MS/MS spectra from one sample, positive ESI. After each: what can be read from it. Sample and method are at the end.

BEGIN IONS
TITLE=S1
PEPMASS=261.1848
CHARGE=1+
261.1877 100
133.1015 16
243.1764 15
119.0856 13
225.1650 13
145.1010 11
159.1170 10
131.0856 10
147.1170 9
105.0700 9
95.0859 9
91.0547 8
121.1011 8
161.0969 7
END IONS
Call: Neutral losses: 2 H2O to 225.1650. Low-mass fragments fit 159.1170 C12H15+, 147.1170 C11H15+, 145.1010 C11H13+, 133.1015 C10H13+, 131.0856 C10H11+, 121.1011 C9H13+, 119.0856 C9H11+, 105.0700 C8H9+, 95.0859 C7H11+, 91.0547 C7H7+. The spectrum may be mixed. Eluted at 566 s. CE 32.

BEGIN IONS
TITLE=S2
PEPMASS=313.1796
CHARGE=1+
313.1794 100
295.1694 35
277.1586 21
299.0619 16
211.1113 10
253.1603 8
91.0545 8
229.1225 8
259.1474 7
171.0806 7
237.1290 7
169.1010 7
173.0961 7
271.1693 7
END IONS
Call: Neutral losses: H2O to 295.1694, 2 H2O to 277.1586, C2H2O to 271.1693, 3 H2O to 259.1474. Low-mass fragments fit 169.1010 C13H13+, 91.0545 C7H7+. Eluted at 566 s. CE 32.

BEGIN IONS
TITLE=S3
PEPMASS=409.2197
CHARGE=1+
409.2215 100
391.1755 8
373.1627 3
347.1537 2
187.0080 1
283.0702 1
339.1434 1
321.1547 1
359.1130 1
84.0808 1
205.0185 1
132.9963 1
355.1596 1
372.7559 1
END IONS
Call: Ion formula probably C20H34NaO7+. This ion alone may not settle the call. Eluted at 566 s. CE 32.

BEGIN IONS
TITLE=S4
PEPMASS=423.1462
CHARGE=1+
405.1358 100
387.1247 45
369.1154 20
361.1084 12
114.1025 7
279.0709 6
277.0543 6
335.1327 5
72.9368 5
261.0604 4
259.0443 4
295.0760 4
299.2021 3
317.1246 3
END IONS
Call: Neutral losses: H2O to 405.1358, 2 H2O to 387.1247, 3 H2O to 369.1154. Low-mass fragments fit 114.1025 C5H12N3+. Eluted at 566 s. CE 32.

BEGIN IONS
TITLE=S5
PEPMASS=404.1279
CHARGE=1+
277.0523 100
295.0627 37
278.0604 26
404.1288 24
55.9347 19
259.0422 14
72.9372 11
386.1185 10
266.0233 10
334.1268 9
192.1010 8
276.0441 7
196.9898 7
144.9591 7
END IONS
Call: Reads as iron adduct ion (FeC12H32N2O7S+). Eluted at 567 s. CE 32.

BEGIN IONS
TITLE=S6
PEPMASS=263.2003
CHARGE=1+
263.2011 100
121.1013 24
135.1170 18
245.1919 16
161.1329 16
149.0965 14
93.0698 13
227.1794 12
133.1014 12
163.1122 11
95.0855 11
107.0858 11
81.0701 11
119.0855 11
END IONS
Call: Neutral losses: 2 H2O to 227.1794. Low-mass fragments fit 163.1122 C11H15O+, 161.1329 C12H17+, 149.0965 C10H13O+, 135.1170 C10H15+, 133.1014 C10H13+, 121.1013 C9H13+, 119.0855 C9H11+, 107.0858 C8H11+, 95.0855 C7H11+, 93.0698 C7H9+, 81.0701 C6H9+. Eluted at 567 s. CE 32.

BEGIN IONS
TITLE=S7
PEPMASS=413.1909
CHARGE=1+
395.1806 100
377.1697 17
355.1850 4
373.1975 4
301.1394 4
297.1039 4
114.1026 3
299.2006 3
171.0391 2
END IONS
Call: Neutral losses: H2O to 395.1806, 2 H2O to 377.1697. Eluted at 567 s. CE 32.

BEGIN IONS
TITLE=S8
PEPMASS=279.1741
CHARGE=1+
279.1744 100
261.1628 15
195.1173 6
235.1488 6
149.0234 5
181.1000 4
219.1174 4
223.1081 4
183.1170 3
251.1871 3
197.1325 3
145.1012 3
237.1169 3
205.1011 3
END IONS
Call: Ion formula C20H23O+; adduct and structure open. Eluted at 567 s. CE 32.
Fragment ions: 279.1744 = C20H23O+ (precursor); 235.1488 = C18H19+ (loss of C2H4O); 219.1174 = C17H15+ (loss of C3H8O); 205.1011 = C16H13+ (loss of C4H10O); 197.1325 = C15H17+ (loss of C5H6O); 195.1173 = C15H15+ (loss of C5H8O); 183.1170 = C14H15+ (loss of C6H8O); 145.1012 = C11H13+

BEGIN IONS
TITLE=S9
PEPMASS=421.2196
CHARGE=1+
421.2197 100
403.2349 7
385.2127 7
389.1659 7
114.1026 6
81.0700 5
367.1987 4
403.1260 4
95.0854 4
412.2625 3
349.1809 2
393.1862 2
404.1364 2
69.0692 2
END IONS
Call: Low-mass fragments fit 114.1026 C5H12N3+, 95.0854 C7H11+, 81.0700 C6H9+. The spectrum may be mixed. Eluted at 567 s. CE 32.

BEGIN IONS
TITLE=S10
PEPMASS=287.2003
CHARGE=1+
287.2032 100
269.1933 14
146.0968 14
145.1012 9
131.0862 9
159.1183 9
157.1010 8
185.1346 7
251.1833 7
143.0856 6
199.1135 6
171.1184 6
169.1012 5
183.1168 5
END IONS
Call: Low-mass fragments fit 169.1012 C13H13+, 157.1010 C12H13+, 145.1012 C11H13+, 143.0856 C11H11+, 131.0862 C10H11+. Eluted at 567 s. CE 32.

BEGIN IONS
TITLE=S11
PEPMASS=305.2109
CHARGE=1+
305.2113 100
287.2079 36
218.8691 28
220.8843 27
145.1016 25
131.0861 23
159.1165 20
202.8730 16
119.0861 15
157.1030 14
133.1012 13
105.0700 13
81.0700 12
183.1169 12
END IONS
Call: Ion formula probably C19H29O3+. Eluted at 567 s. CE 32.
Fragment ions: 305.2113 = C19H29O3+ (precursor); 159.1165 = C12H15+; 145.1016 = C11H13+; 133.1012 = C10H13+; 131.0861 = C10H11+; 119.0861 = C9H11+; 105.0700 = C8H9+; 81.0700 = C6H9+

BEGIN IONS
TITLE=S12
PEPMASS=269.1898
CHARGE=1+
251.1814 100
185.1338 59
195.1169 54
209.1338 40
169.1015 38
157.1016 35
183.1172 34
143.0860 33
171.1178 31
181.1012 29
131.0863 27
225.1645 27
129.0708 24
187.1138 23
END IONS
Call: Low-mass fragments fit 169.1015 C13H13+, 157.1016 C12H13+, 143.0860 C11H11+. Eluted at 567 s. CE 32.

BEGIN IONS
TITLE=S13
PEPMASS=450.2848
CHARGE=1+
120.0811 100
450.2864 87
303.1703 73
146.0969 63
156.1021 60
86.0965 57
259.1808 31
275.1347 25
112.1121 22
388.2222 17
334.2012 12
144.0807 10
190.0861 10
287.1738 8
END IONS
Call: Ion formula probably C25H40NO6+. This scan alone may not settle the call. The spectrum may be mixed. Eluted at 568 s. CE 32.
Fragment ions: 450.2864 = C25H40NO6+ (precursor); 334.2012 = C19H28NO4+; 190.0861 = C11H12NO2+; 156.1021 = C8H14NO2+; 146.0969 = C10H12N+; 144.0807 = C10H10N+; 120.0811 = C8H10N+; 112.1121 = C7H14N+; 86.0965 = C5H12N+

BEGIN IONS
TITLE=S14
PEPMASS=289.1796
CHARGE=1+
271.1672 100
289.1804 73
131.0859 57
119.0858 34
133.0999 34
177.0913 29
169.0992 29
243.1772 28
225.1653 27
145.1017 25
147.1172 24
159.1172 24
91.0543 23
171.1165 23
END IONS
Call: Ion formula C18H25O3+; adduct and structure open. Eluted at 568 s. CE 32.
Fragment ions: 289.1804 = C18H25O3+ (precursor); 177.0913 = C11H13O2+; 171.1165 = C13H15+; 159.1172 = C12H15+; 147.1172 = C11H15+; 145.1017 = C11H13+; 131.0859 = C10H11+; 119.0858 = C9H11+; 91.0543 = C7H7+

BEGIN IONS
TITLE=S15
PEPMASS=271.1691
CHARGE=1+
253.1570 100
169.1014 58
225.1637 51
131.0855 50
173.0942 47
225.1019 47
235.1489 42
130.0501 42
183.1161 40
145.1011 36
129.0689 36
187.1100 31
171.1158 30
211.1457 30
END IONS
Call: Neutral losses: 2 H2O to 235.1489, CH2O2 to 225.1637. Low-mass fragments fit 169.1014 C13H13+, 145.1011 C11H13+, 131.0855 C10H11+. Eluted at 569 s. CE 32.

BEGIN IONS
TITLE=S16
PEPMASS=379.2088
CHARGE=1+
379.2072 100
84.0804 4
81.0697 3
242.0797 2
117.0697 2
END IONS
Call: Tentatively Pentosidine, NC(CCCCn1cccc2nc(NCCCC(N)C(=O)O)nc1-2)C(=O)O (C17H26N6O4, [M+H]+). Eluted at 569 s. CE 32.
Fragment ions: 379.2072 = C17H27N6O4+ (precursor); 117.0697 = C9H9+; 84.0804 = C5H10N+; 81.0697 = C6H9+
Chance of each structure for C17H26N6O4 [M+H]+: Pentosidine, NC(CCCCn1cccc2nc(NCCCC(N)C(=O)O)nc1-2)C(=O)O (0.54); none of these (0.46)

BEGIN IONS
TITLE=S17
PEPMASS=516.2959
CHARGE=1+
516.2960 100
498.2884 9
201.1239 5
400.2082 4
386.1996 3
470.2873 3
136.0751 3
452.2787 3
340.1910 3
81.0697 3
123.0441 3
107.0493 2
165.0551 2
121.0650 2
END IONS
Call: Ion formula C29H42NO7+; adduct and structure open. This scan alone may not settle the call. Eluted at 569 s. CE 32.
Fragment ions: 516.2960 = C29H42NO7+ (precursor); 452.2787 = C28H38NO4+ (loss of CH2O2 + H2O); 340.1910 = C21H26NO3+; 165.0551 = C9H9O3+; 136.0751 = C8H10NO+; 123.0441 = C7H7O2+; 121.0650 = C8H9O+; 107.0493 = C7H7O+; 81.0697 = C6H9+

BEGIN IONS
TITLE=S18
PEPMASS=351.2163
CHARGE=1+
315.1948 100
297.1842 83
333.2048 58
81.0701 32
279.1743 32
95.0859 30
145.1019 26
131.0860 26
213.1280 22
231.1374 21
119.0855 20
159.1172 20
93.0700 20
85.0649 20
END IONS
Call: Likely formula C20H30O5 ([M+H]+, ion C20H31O5+). Eluted at 569 s. CE 32.
Fragment ions: 315.1948 = C20H27O3+ (loss of 2 H2O); 297.1842 = C20H25O2+ (loss of 3 H2O); 279.1743 = C20H23O+ (loss of H8O4); 231.1374 = C15H19O2+; 159.1172 = C12H15+; 145.1019 = C11H13+; 131.0860 = C10H11+; 119.0855 = C9H11+; 95.0859 = C7H11+; 93.0700 = C7H9+; 85.0649 = C5H9O+; 81.0701 = C6H9+

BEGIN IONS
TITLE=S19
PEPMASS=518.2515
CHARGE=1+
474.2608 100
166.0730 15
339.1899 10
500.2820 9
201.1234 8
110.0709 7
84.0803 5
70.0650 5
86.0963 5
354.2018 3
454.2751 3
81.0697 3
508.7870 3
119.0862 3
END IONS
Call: Neutral losses: CO2 to 474.2608. Low-mass fragments fit 110.0709 C5H8N3+, 84.0803 C5H10N+. Eluted at 569 s. CE 32.

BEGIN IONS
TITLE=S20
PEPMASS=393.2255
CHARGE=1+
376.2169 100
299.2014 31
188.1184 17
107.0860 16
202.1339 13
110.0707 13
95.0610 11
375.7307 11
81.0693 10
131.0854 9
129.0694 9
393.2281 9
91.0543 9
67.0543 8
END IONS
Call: Ion formula probably C20H34NaO6+. This scan alone may not settle the call. Much of the strong signal is not assigned to this ion. Eluted at 569 s. CE 32.

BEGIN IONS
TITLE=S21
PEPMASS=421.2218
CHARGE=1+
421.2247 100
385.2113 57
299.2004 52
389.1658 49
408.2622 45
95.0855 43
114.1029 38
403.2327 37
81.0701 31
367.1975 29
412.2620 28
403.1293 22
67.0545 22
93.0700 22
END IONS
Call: Low-mass fragments fit 114.1029 C5H12N3+, 95.0855 C7H11+, 93.0700 C7H9+, 81.0701 C6H9+, 67.0545 C5H7+. The spectrum may be mixed. Eluted at 570 s. CE 32.

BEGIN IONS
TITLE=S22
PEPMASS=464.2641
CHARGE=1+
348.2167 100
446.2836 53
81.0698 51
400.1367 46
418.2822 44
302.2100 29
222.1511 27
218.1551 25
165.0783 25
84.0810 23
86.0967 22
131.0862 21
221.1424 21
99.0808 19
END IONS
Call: Low-mass fragments fit 131.0862 C10H11+, 99.0808 C6H11O+, 86.0967 C5H12N+, 84.0810 C5H10N+, 81.0698 C6H9+. The spectrum may be mixed. Eluted at 570 s. CE 32.

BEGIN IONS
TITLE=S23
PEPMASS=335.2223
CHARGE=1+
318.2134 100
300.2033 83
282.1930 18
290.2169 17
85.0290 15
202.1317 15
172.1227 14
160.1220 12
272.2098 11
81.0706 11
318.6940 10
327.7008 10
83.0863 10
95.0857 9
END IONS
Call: Ion formula C20H31O4+; adduct and structure open. This scan alone may not settle the call. Much of the strong signal is not assigned to this ion. Eluted at 570 s. CE 32.

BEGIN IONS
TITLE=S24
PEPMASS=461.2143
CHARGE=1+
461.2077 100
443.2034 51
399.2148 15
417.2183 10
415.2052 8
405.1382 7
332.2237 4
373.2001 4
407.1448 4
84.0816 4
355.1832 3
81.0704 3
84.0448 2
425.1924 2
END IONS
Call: Neutral losses: H2O to 443.2034. Low-mass fragments fit 81.0704 C6H9+. Eluted at 570 s. CE 32.

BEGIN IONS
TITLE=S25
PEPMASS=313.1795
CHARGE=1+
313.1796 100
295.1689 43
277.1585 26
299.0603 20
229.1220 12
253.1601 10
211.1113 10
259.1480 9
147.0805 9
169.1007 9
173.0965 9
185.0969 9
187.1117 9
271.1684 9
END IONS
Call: Neutral losses: H2O to 295.1689, 2 H2O to 277.1585, C2H2O to 271.1684, 3 H2O to 259.1480. Low-mass fragments fit 169.1007 C13H13+. Eluted at 571 s. CE 32.

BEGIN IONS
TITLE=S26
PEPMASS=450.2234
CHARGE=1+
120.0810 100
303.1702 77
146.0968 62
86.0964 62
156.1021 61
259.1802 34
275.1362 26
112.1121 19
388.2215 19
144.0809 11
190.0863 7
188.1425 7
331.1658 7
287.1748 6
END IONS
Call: Ranked ion formulas (unconfirmed): C22H32N3O7+, score 0.55. The first would be C22H31N3O7 as [M+H]+. Under C22H32N3O7+: fragments: 331.1658 C18H23N2O4+, 303.1702 C17H23N2O3+, 287.1748 C17H23N2O2+, 259.1802 C16H23N2O+, 190.0863 C11H12NO2+, 156.1021 C8H14NO2+, 146.0968 C10H12N+, 144.0809 C10H10N+, 120.0810 C8H10N+, 112.1121 C7H14N+, 86.0964 C5H12N+. Eluted at 571 s. CE 32.

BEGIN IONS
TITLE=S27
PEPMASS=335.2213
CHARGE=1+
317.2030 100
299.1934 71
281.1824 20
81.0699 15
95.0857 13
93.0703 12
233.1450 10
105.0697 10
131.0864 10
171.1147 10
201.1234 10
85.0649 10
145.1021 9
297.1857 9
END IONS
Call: Low-mass fragments fit 105.0697 C8H9+, 95.0857 C7H11+, 93.0703 C7H9+, 85.0649 C5H9O+, 81.0699 C6H9+. Eluted at 571 s. CE 32.

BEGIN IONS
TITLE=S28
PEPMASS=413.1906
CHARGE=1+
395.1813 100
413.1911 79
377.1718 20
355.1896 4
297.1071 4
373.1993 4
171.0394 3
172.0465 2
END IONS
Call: Neutral losses: H2O to 395.1813. Eluted at 571 s. CE 32.

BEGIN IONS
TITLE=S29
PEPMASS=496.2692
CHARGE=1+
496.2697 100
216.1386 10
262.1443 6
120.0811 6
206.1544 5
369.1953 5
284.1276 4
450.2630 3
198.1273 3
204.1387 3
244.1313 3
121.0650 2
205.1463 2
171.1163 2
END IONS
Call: Ion formula probably C29H38NO6+. Eluted at 572 s. CE 32.
Fragment ions: 496.2697 = C29H38NO6+ (precursor); 450.2630 = C28H36NO4+ (loss of CH2O2); 284.1276 = C17H18NO3+; 262.1443 = C15H20NO3+; 216.1386 = C14H18NO+; 206.1544 = C13H20NO+; 205.1463 = C13H19NO+•; 204.1387 = C13H18NO+; 198.1273 = C14H16N+; 171.1163 = C13H15+; 121.0650 = C8H9O+; 120.0811 = C8H10N+

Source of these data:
Sample origin: Homo sapiens
Mass spectrometer: Thermo Q Exactive HF-X Orbitrap
Study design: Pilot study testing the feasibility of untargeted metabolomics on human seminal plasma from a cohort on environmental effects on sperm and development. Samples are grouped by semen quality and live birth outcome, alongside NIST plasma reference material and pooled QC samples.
This injection: material: seminal plasma; birth outcome: Not-live birth; clinical group: low semen quality; seminal quality: LSQ
Study: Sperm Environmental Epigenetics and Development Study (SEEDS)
